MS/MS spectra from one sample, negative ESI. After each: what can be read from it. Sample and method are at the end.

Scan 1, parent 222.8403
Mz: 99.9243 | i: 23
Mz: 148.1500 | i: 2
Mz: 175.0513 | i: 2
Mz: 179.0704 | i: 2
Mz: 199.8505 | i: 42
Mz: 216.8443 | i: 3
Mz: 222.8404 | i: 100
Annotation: Reads as inorganic or metal-containing ion. Eluted at 0.4 min. CE 25.

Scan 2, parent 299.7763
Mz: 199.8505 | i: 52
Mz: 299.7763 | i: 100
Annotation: Reads as inorganic or metal-containing ion. Eluted at 0.4 min. CE 25.

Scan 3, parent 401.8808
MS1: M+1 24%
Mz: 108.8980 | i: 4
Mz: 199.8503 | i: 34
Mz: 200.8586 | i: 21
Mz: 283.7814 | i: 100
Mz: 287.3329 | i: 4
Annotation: Reads as inorganic or metal-containing ion. Eluted at 0.4 min. CE 25.

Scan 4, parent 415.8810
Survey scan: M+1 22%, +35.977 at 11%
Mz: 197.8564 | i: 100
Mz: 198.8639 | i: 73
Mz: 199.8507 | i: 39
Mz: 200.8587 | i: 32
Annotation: Reads as inorganic or metal-containing ion. Eluted at 0.4 min. CE 25.

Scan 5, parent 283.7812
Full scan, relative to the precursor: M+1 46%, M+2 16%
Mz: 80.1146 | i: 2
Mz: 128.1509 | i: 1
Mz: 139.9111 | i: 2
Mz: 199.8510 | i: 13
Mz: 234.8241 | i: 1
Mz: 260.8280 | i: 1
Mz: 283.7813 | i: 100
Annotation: Reads as inorganic or metal-containing ion. Eluted at 0.4 min. CE 25.

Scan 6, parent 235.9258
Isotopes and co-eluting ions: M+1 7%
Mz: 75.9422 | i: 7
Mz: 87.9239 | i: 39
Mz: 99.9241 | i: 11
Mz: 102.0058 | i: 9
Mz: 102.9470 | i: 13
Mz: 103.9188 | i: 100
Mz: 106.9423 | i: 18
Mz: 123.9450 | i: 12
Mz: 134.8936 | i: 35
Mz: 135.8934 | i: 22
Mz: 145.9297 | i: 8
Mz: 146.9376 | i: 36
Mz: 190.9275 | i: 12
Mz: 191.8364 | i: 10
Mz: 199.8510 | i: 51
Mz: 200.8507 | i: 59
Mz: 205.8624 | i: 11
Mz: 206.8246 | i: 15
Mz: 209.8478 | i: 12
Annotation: Reads as inorganic or metal-containing ion. Eluted at 0.5 min. CE 25.

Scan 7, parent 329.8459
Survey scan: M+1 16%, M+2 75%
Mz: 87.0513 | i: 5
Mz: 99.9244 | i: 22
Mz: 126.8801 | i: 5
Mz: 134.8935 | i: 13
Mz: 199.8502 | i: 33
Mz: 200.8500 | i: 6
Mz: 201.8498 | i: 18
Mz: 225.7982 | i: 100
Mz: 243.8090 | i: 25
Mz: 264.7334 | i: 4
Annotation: Reads as inorganic or metal-containing ion. Eluted at 0.5 min. CE 25.

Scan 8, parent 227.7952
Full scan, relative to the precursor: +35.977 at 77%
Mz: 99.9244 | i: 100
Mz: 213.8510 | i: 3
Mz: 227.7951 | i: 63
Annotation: Reads as inorganic or metal-containing ion. This scan alone may not settle the call. Eluted at 0.5 min. CE 25.

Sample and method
Sample origin: Homo sapiens
Instrument: Thermo Q Exactive Orbitrap
Run details: a blank or control run
Study design: Targeted lipidomics of RCC4 clear cell renal carcinoma cells comparing STBD1 knockdown with control shRNA cells. The study asks how STBD1 affects lipid composition and lipid droplet metabolism. Runs were acquired in positive and negative ion mode, with pooled QC runs.
Extract: methanol-chloroform lipid extraction
Strain: RCC4
Medium: DMEM with 10% fetal bovine serum
Material: renal cancer cells
Method: negative ion mode
Genotype: control shRNA (shNC)
Data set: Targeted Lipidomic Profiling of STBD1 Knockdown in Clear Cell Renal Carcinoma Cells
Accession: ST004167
